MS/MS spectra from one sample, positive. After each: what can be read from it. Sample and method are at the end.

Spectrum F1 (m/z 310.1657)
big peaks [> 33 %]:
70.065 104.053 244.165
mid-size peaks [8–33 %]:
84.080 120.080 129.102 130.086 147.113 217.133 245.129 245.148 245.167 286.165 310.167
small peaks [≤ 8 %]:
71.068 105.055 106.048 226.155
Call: By mass alone: 84.080 C5H10N+, 70.065 C4H8N+. Commonly read as 84.080 (lysine or pipecolate immonium), 70.065 (proline immonium), though other structures fit. It comes off at 3.6 min.

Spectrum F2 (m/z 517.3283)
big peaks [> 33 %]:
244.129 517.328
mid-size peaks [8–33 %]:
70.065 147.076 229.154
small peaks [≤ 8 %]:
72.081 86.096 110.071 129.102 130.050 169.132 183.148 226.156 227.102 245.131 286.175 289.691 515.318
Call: By mass alone: 130.050 C5H8NO3+, 86.096 C5H12N+, 72.081 C4H10N+, 70.065 C4H8N+. Commonly read as 86.096 (leucine or isoleucine immonium), 70.065 (proline immonium), though other structures fit. Candidate ion formulas, none certain: C26H49N2O6S+ 0.13. It comes off at 3.7 min.

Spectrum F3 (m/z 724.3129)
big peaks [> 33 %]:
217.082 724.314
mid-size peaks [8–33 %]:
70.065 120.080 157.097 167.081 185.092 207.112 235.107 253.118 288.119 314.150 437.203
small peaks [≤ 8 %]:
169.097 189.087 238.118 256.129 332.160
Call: Ion C31H46N7O13+, likely [M+H]+ of C31H45N7O13; structure open. It comes off at 3.6 min.
Peak assignments: 70.065 C4H8N+ | 157.097 C7H13N2O2+ | 167.081 C8H11N2O2+ | 169.097 C8H13N2O2+ | 185.092 C8H13N2O3+ | 207.112 C11H15N2O2+ | 235.107 C12H15N2O3+ | 238.118 C11H16N3O3+ | 314.150 C17H20N3O3+ | 724.314 C31H46N7O13+ precursor

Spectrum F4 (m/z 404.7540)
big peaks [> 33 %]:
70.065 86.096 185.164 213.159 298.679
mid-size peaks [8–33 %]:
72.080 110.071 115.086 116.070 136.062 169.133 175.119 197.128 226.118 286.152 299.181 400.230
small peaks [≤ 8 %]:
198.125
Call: By mass alone: 116.070 C5H10NO2+, 115.086 C5H11N2O+, 86.096 C5H12N+, 72.080 C4H10N+, 70.065 C4H8N+. Commonly read as 86.096 (leucine or isoleucine immonium), 70.065 (proline immonium), though other structures fit. It comes off at 3.7 min.

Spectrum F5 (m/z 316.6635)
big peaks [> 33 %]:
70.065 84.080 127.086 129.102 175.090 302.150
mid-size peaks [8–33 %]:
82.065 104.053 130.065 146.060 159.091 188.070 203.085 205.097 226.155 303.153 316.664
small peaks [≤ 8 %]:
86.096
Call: By mass alone: 86.096 C5H12N+, 84.080 C5H10N+, 82.065 C5H8N+, 70.065 C4H8N+. Commonly read as 84.080 (lysine or pipecolate immonium), 70.065 (proline immonium), though other structures fit. It comes off at 3.7 min.

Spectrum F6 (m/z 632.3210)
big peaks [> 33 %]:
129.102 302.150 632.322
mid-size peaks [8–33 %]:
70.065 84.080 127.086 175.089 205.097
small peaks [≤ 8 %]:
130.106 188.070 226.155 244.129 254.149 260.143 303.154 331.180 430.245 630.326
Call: Likely CSCCC(NC(=O)C(C)N)C(=O)NC(CCCCN)C(=O)N1CCCC1C(=O)NC(Cc1c[nH]c2ccccc12)C(=O)O or a close isomer (C30H45N7O6S, [M+H]+). Class: Polypeptides. It comes off at 3.7 min.
Ranked candidates for C30H45N7O6S [M+H]+: CSCCC(NC(=O)C(C)N)C(=O)NC(CCCCN)C(=O)N1CCCC1C(=O)NC(Cc1c[nH]c2ccccc12)C(=O)O 70% | something else 30%
Peak assignments: 70.065 C4H8N+ | 84.080 C5H10N+ | 127.086 C6H11N2O+ | 129.102 C6H13N2O+ | 175.089 C7H15N2OS+ | 205.097 C11H13N2O2+ | 632.322 C30H46N7O6S+ precursor

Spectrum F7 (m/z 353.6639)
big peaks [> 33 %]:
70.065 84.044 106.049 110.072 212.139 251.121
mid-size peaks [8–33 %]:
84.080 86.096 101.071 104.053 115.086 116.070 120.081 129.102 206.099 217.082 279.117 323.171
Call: By mass alone: 116.070 C5H10NO2+, 115.086 C5H11N2O+, 106.049 C3H8NO3+, 101.071 C4H9N2O+, 86.096 C5H12N+, 84.080 C5H10N+, 84.044 C4H6NO+, 70.065 C4H8N+. Commonly read as 86.096 (leucine or isoleucine immonium), 84.080 (lysine or pipecolate immonium), 84.044 (glutamate or glutamine fragment), though other structures fit. It comes off at 3.7 min.

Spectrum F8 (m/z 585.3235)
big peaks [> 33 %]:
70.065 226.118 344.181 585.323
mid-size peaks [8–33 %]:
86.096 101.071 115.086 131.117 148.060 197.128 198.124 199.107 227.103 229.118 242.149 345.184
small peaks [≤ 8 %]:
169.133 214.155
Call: Tentatively CC(C)CC(NC(=O)C(CCC(N)=O)NC(=O)C1CCCN1C(=O)C(N)C(C)C)C(=O)NC(CCC(=O)O)C(=O)O or a related isomer (C26H44N6O9, [M+H]+). It comes off at 3.6 min.
Peak assignments: 70.065 C4H8N+ | 86.096 C5H12N+ | 101.071 C4H9N2O+ | 115.086 C5H11N2O+ | 131.117 C6H15N2O+ | 169.133 C9H17N2O+ | 197.128 C10H17N2O2+ | 198.124 C9H16N3O2+ | 199.107 C9H15N2O3+ | 214.155 C10H20N3O2+ | 226.118 C10H16N3O3+ | 242.149 C11H20N3O3+ | 344.181 C15H26N3O6+ | 585.323 C26H45N6O9+ precursor

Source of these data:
Species: Burkholderia
Instrument: impact
Extract: solid-phase extraction
Time: 24 h
Medium: LB
Strain: Burkholderia cenocepacia J2315
Study: Burkholderia trimethoprim LB
